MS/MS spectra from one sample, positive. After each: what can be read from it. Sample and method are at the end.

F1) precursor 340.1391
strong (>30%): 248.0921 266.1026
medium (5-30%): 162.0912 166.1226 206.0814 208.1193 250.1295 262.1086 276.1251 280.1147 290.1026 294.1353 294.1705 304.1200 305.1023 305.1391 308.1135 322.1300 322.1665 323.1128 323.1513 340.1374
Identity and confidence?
Ion C16H22NO7+, likely [M+H]+ of C16H21NO7; structure open. Eluted at 4.3 min.
Annotated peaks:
162.0912: C10H12NO+
166.1226: C10H16NO+
206.0814: C11H12NO3+
248.0921: C13H14NO4+ loss of C3H8O3
262.1086: C14H16NO4+ loss of C2H6O3
266.1026: C13H16NO5+ loss of C3H6O2
290.1026: C15H16NO5+ loss of CH6O2
305.1023: C16H17O6+ loss of H2O + NH3
308.1135: C15H18NO6+ loss of CH4O
323.1128: C16H19O7+ loss of NH3
340.1374: precursor

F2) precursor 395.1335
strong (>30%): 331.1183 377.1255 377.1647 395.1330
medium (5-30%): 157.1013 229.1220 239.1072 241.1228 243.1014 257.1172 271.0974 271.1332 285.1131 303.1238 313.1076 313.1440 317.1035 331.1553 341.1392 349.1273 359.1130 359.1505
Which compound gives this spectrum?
Ion C19H23O9+, likely [M+H]+ of C19H22O9; structure open. Eluted at 4.3 min.
Annotated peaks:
157.1013: C12H13+
229.1220: C15H17O2+
239.1072: C16H15O2+
241.1228: C16H17O2+
243.1014: C15H15O3+
257.1172: C16H17O3+
271.0974: C16H15O4+
271.1332: C17H19O3+
285.1131: C17H17O4+
303.1238: C17H19O5+ loss of C2H4O4
313.1076: C18H17O5+ loss of CH6O4
331.1183: C18H19O6+ loss of CH2O2 + H2O
359.1130: C19H19O7+ loss of 2 H2O
395.1330: precursor

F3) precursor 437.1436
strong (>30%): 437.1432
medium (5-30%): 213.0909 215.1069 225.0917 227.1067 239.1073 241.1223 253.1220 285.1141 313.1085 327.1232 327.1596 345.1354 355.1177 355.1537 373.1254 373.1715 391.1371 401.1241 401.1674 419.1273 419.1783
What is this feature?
Ion formula probably C21H25O10+. This scan alone may not settle the call. Eluted at 4.4 min.
Annotated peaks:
213.0909: C14H13O2+
215.1069: C14H15O2+
225.0917: C15H13O2+
227.1067: C15H15O2+
239.1073: C16H15O2+
241.1223: C16H17O2+
253.1220: C17H17O2+
327.1232: C19H19O5+
355.1177: C20H19O6+ loss of CH6O4
401.1241: C21H21O8+ loss of 2 H2O
437.1432: precursor

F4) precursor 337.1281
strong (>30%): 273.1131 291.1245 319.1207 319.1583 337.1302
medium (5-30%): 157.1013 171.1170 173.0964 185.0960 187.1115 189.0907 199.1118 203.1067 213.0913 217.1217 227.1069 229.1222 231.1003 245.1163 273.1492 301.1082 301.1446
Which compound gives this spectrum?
Ion formula probably C17H21O7+. Eluted at 4.4 min.
Annotated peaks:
157.1013: C12H13+
171.1170: C13H15+
173.0964: C12H13O+
185.0960: C13H13O+
187.1115: C13H15O+
189.0907: C12H13O2+
199.1118: C14H15O+
203.1067: C13H15O2+
213.0913: C14H13O2+
217.1217: C14H17O2+
227.1069: C15H15O2+
229.1222: C15H17O2+
273.1131: C16H17O4+ loss of CH2O2 + H2O
301.1082: C17H17O5+ loss of 2 H2O
337.1302: precursor

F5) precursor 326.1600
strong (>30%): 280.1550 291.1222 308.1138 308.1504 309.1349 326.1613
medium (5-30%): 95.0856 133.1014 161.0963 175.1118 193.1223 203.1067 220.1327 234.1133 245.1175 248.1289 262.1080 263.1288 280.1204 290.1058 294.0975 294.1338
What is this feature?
Composition C16H24NO6+; not identified further. Eluted at 4.4 min.
Annotated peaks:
95.0856: C7H11+
133.1014: C10H13+
161.0963: C11H13O+
175.1118: C12H15O+
193.1223: C12H17O2+
203.1067: C13H15O2+
220.1327: C13H18NO2+
234.1133: C13H16NO3+ loss of C3H8O3
245.1175: C15H17O3+ loss of CH7NO3
248.1289: C14H18NO3+ loss of C2H6O3
262.1080: C14H16NO4+ loss of C2H8O2
263.1288: C15H19O4+ loss of CH5NO2
280.1550: C15H22NO4+ loss of CH2O2
291.1222: C16H19O5+ loss of H2O + NH3
294.1338: C15H20NO5+ loss of CH4O
308.1504: C16H22NO5+ loss of H2O
326.1613: precursor

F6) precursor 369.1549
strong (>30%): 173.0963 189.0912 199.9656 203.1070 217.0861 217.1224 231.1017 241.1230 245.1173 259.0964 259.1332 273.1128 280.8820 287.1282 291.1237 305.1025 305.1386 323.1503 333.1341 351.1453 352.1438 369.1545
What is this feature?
Ion C18H25O8+, likely [M+H]+ of C18H24O8; structure open. Eluted at 4.5 min.
Annotated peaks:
173.0963: C12H13O+
189.0912: C12H13O2+
203.1070: C13H15O2+
217.0861: C13H13O3+
217.1224: C14H17O2+
231.1017: C14H15O3+
241.1230: C16H17O2+
245.1173: C15H17O3+
259.0964: C15H15O4+
259.1332: C16H19O3+
273.1128: C16H17O4+ loss of C2H8O4
287.1282: C17H19O4+ loss of CH6O4
291.1237: C16H19O5+ loss of C2H6O3
305.1025: C16H17O6+ loss of C2H8O2
305.1386: C17H21O5+ loss of CH2O2 + H2O
323.1503: C17H23O6+ loss of CH2O2
333.1341: C18H21O6+ loss of 2 H2O
351.1453: C18H23O7+ loss of H2O
369.1545: precursor

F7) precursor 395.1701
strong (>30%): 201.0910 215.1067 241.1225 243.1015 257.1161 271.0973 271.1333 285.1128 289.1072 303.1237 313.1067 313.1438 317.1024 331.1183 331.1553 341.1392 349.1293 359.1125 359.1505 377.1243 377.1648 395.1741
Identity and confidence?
Ion C20H27O8+, likely [M+H]+ of C20H26O8; structure open. Eluted at 4.5 min.
Annotated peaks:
201.0910: C13H13O2+
215.1067: C14H15O2+
241.1225: C16H17O2+
243.1015: C15H15O3+
271.1333: C17H19O3+
285.1128: C17H17O4+
289.1072: C16H17O5+
303.1237: C17H19O5+ loss of C3H8O3
313.1067: C18H17O5+ loss of C2H10O3
313.1438: C19H21O4+ loss of CH6O4
317.1024: C17H17O6+ loss of C3H10O2
331.1183: C18H19O6+ loss of C2H8O2
331.1553: C19H23O5+ loss of CH2O2 + H2O
341.1392: C20H21O5+ loss of 3 H2O
349.1293: C18H21O7+ loss of C2H6O
395.1741: precursor

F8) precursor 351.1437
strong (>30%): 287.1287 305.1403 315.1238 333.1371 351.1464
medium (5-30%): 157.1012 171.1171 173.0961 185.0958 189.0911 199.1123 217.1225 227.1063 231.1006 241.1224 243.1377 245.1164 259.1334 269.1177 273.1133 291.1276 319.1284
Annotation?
Ion C18H23O7+, likely [M+H]+ of C18H22O7; structure open. Eluted at 4.5 min.
Annotated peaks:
157.1012: C12H13+
171.1171: C13H15+
173.0961: C12H13O+
185.0958: C13H13O+
189.0911: C12H13O2+
199.1123: C14H15O+
217.1225: C14H17O2+
227.1063: C15H15O2+
241.1224: C16H17O2+
243.1377: C16H19O2+
259.1334: C16H19O3+ loss of C2H4O4
269.1177: C17H17O3+ loss of CH6O4
273.1133: C16H17O4+ loss of C2H6O3
287.1287: C17H19O4+ loss of CH2O2 + H2O
315.1238: C18H19O5+ loss of 2 H2O
351.1464: precursor

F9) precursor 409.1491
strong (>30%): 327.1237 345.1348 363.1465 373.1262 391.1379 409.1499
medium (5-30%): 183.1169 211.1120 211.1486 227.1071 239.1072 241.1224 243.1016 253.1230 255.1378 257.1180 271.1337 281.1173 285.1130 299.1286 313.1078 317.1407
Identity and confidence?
Composition C20H25O9+; not identified further. Eluted at 4.6 min.
Annotated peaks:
183.1169: C14H15+
211.1120: C15H15O+
211.1486: C16H19+
227.1071: C15H15O2+
239.1072: C16H15O2+
241.1224: C16H17O2+
243.1016: C15H15O3+
253.1230: C17H17O2+
255.1378: C17H19O2+
257.1180: C16H17O3+
271.1337: C17H19O3+
281.1173: C18H17O3+
285.1130: C17H17O4+
299.1286: C18H19O4+
313.1078: C18H17O5+ loss of C2H8O4
327.1237: C19H19O5+ loss of CH6O4
409.1499: precursor

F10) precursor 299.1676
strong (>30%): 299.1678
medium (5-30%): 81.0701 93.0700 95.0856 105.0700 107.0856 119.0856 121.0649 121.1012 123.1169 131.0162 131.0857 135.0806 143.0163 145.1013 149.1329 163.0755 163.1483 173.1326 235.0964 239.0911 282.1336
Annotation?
Ion formula probably C16H27O3S+. This scan alone may not settle the call. Eluted at 4.6 min.
Annotated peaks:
81.0701: C6H9+
93.0700: C7H9+
95.0856: C7H11+
105.0700: C8H9+
107.0856: C8H11+
119.0856: C9H11+
121.0649: C8H9O+
121.1012: C9H13+
123.1169: C9H15+
131.0162: C5H7O2S+
131.0857: C10H11+
135.0806: C9H11O+
143.0163: C6H7O2S+
145.1013: C11H13+
149.1329: C11H17+
163.0755: C10H11O2+
163.1483: C12H19+
173.1326: C13H17+
299.1678: precursor

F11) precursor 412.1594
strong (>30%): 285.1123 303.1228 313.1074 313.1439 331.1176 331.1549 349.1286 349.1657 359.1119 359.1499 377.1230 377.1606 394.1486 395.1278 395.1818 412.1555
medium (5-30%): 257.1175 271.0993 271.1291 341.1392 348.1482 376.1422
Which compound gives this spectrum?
Ion C19H26NO9+, likely [M+NH4]+ of C19H22O9; structure open. Eluted at 4.6 min.
Annotated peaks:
257.1175: C16H17O3+
285.1123: C17H17O4+
303.1228: C17H19O5+
313.1074: C18H17O5+ loss of CH9NO4
331.1176: C18H19O6+ loss of CH7NO3
349.1286: C18H21O7+ loss of CH5NO2
359.1119: C19H19O7+ loss of 2 H2O + NH3
377.1230: C19H21O8+ loss of H2O + NH3

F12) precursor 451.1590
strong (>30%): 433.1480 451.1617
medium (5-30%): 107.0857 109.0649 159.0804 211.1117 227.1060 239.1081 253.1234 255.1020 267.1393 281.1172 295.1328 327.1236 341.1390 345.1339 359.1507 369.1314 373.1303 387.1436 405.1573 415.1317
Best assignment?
Ion C22H27O10+, likely [M+H]+ of C22H26O10; structure open. Eluted at 4.6 min.
Annotated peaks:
107.0857: C8H11+
109.0649: C7H9O+
159.0804: C11H11O+
211.1117: C15H15O+
227.1060: C15H15O2+
253.1234: C17H17O2+
255.1020: C16H15O3+
281.1172: C18H17O3+
295.1328: C19H19O3+
327.1236: C19H19O5+
341.1390: C20H21O5+
345.1339: C19H21O6+
387.1436: C21H23O7+ loss of CH2O2 + H2O
451.1617: precursor

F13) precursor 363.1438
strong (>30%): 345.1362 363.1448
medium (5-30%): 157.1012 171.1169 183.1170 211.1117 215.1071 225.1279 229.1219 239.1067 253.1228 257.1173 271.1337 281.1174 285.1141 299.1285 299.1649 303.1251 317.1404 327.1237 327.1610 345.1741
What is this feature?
Composition C19H23O7+; not identified further. Possibly formed in the source. Eluted at 4.7 min.
Annotated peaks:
157.1012: C12H13+
171.1169: C13H15+
183.1170: C14H15+
211.1117: C15H15O+
215.1071: C14H15O2+
225.1279: C16H17O+
229.1219: C15H17O2+
239.1067: C16H15O2+
253.1228: C17H17O2+
257.1173: C16H17O3+
271.1337: C17H19O3+ loss of C2H4O4
281.1174: C18H17O3+ loss of CH6O4
299.1285: C18H19O4+ loss of CH2O2 + H2O
327.1237: C19H19O5+ loss of 2 H2O
363.1448: precursor

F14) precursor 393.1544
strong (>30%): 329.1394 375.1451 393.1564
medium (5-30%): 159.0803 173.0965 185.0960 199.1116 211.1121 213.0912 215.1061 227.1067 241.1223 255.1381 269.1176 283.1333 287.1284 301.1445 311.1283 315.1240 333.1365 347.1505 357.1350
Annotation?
Ion C20H25O8+, likely [M+H]+ of C20H24O8; structure open. Eluted at 4.7 min.
Annotated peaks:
159.0803: C11H11O+
173.0965: C12H13O+
185.0960: C13H13O+
199.1116: C14H15O+
211.1121: C15H15O+
213.0912: C14H13O2+
215.1061: C14H15O2+
227.1067: C15H15O2+
241.1223: C16H17O2+
255.1381: C17H19O2+
269.1176: C17H17O3+
283.1333: C18H19O3+
287.1284: C17H19O4+
301.1445: C18H21O4+ loss of C2H4O4
311.1283: C19H19O4+ loss of CH6O4
315.1240: C18H19O5+ loss of C2H6O3
329.1394: C19H21O5+ loss of CH2O2 + H2O
375.1451: C20H23O7+ loss of H2O
393.1564: precursor

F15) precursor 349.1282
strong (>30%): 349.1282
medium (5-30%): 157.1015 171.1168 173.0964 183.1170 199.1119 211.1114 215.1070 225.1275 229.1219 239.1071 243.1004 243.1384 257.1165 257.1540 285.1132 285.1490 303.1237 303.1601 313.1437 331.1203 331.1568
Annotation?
Ion C18H21O7+, likely [M+H]+ of C18H20O7; structure open. Eluted at 4.8 min.
Annotated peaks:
157.1015: C12H13+
171.1168: C13H15+
173.0964: C12H13O+
183.1170: C14H15+
199.1119: C14H15O+
211.1114: C15H15O+
215.1070: C14H15O2+
225.1275: C16H17O+
229.1219: C15H17O2+
239.1071: C16H15O2+
243.1384: C16H19O2+
285.1132: C17H17O4+ loss of CH2O2 + H2O
303.1237: C17H19O5+ loss of CH2O2
349.1282: precursor

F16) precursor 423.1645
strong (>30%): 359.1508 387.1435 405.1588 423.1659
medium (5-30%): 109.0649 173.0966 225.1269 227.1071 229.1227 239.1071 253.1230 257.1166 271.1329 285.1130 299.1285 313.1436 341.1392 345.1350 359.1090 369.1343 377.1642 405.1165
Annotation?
Ion formula probably C21H27O9+. Eluted at 4.8 min.
Annotated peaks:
109.0649: C7H9O+
173.0966: C12H13O+
225.1269: C16H17O+
227.1071: C15H15O2+
229.1227: C15H17O2+
239.1071: C16H15O2+
253.1230: C17H17O2+
257.1166: C16H17O3+
271.1329: C17H19O3+
285.1130: C17H17O4+
299.1285: C18H19O4+
313.1436: C19H21O4+
341.1392: C20H21O5+ loss of CH6O4
369.1343: C21H21O6+ loss of 3 H2O
387.1435: C21H23O7+ loss of 2 H2O
423.1659: precursor

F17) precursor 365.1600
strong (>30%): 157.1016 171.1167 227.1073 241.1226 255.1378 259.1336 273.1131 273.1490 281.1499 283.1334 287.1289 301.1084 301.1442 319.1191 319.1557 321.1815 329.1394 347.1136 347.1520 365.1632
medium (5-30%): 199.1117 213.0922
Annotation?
Ion C19H25O7+, likely [M+H]+ of C19H24O7; structure open. Eluted at 4.8 min.
Annotated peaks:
157.1016: C12H13+
171.1167: C13H15+
199.1117: C14H15O+
213.0922: C14H13O2+
227.1073: C15H15O2+
241.1226: C16H17O2+
255.1378: C17H19O2+
259.1336: C16H19O3+
273.1131: C16H17O4+ loss of C3H8O3
273.1490: C17H21O3+ loss of C2H4O4
283.1334: C18H19O3+ loss of CH6O4
287.1289: C17H19O4+ loss of C2H6O3
301.1442: C18H21O4+ loss of CH2O2 + H2O
329.1394: C19H21O5+ loss of 2 H2O
365.1632: precursor

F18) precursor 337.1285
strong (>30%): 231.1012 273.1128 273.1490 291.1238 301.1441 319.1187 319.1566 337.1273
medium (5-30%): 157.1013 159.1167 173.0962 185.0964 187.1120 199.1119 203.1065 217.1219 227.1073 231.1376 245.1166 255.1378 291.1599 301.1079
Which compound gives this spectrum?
Composition C17H21O7+; not identified further. Eluted at 4.9 min.
Annotated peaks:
157.1013: C12H13+
159.1167: C12H15+
173.0962: C12H13O+
185.0964: C13H13O+
187.1120: C13H15O+
199.1119: C14H15O+
203.1065: C13H15O2+
217.1219: C14H17O2+
227.1073: C15H15O2+
231.1012: C14H15O3+
231.1376: C15H19O2+
245.1166: C15H17O3+ loss of C2H4O4
273.1128: C16H17O4+ loss of CH2O2 + H2O
291.1238: C16H19O5+ loss of CH2O2
301.1079: C17H17O5+ loss of 2 H2O
319.1187: C17H19O6+ loss of H2O
337.1273: precursor

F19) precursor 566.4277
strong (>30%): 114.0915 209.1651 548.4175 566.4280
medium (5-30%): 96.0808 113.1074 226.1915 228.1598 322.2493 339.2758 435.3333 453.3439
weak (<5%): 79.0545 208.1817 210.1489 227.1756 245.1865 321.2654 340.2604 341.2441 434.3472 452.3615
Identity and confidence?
Tentatively O=C1CCCCCNC(=O)CCCCCNC(=O)CCCCCNC(=O)CCCCCNC(=O)CCCCCN1 (C30H55N5O5, [M+H]+). Eluted at 4.9 min.
Annotated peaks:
96.0808: C6H10N+
113.1074: C6H13N2+
114.0915: C6H12NO+
208.1817: C12H22N3+
209.1651: C12H21N2O+
226.1915: C12H24N3O+
227.1756: C12H23N2O2+
228.1598: C12H22NO3+
321.2654: C18H33N4O+
322.2493: C18H32N3O2+
339.2758: C18H35N4O2+
340.2604: C18H34N3O3+
341.2441: C18H33N2O4+
435.3333: C24H43N4O3+
453.3439: C24H45N4O4+
548.4175: C30H54N5O4+ loss of H2O
566.4280: precursor
Possible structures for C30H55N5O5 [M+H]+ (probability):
O=C1CCCCCNC(=O)CCCCCNC(=O)CCCCCNC(=O)CCCCCNC(=O)CCCCCN1 0.58
other 0.42

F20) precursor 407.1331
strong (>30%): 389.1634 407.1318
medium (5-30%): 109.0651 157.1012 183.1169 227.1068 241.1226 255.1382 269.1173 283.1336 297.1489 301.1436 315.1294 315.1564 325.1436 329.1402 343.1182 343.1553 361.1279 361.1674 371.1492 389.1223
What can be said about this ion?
Ion formula probably C20H23O9+. Possibly formed in the source. Eluted at 5.0 min.
Annotated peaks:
109.0651: C7H9O+
157.1012: C12H13+
183.1169: C14H15+
227.1068: C15H15O2+
241.1226: C16H17O2+
255.1382: C17H19O2+
269.1173: C17H17O3+
283.1336: C18H19O3+
301.1436: C18H21O4+
343.1182: C19H19O6+ loss of CH2O2 + H2O
361.1279: C19H21O7+ loss of CH2O2
407.1318: precursor

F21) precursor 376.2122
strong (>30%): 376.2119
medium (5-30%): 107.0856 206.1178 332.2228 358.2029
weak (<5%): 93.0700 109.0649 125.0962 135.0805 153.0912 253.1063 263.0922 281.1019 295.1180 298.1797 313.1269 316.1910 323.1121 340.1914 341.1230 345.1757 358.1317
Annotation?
Ion C21H30NO5+, likely [M+H]+ of C21H29NO5; structure open. This scan alone may not settle the call. Eluted at 5.0 min.
Annotated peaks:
93.0700: C7H9+
107.0856: C8H11+
109.0649: C7H9O+
125.0962: C8H13O+
135.0805: C9H11O+
153.0912: C9H13O2+
206.1178: C12H16NO2+
263.0922: C14H15O5+
298.1797: C19H24NO2+ loss of C2H6O3
316.1910: C19H26NO3+ loss of C2H4O2
332.2228: C20H30NO3+ loss of CO2
340.1914: C21H26NO3+ loss of 2 H2O
376.2119: precursor

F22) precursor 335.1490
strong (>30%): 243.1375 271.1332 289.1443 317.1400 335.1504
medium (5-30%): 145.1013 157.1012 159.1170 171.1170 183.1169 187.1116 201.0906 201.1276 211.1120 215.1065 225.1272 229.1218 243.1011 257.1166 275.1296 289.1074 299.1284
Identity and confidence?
Ion C18H23O6+, likely [M+H]+ of C18H22O6; structure open. Eluted at 5.2 min.
Annotated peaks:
145.1013: C11H13+
157.1012: C12H13+
159.1170: C12H15+
171.1170: C13H15+
183.1169: C14H15+
187.1116: C13H15O+
201.0906: C13H13O2+
201.1276: C14H17O+
211.1120: C15H15O+
215.1065: C14H15O2+
225.1272: C16H17O+
229.1218: C15H17O2+
243.1011: C15H15O3+ loss of C3H8O3
243.1375: C16H19O2+ loss of C2H4O4
257.1166: C16H17O3+ loss of C2H6O3
271.1332: C17H19O3+ loss of CH2O2 + H2O
289.1074: C16H17O5+ loss of C2H6O
289.1443: C17H21O4+ loss of CH2O2
299.1284: C18H19O4+ loss of 2 H2O
335.1504: precursor

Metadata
Source given for the study: environmental samples
Acquired on: Q Exactive
Preparation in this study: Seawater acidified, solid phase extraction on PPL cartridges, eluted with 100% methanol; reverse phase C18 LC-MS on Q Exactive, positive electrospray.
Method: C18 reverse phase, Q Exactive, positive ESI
Extract: solid phase extraction (PPL), methanol
Material: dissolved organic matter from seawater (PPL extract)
Study: Lab ETNP 2017 and 2018
Tags: DOM, marine metabolomes
MassIVE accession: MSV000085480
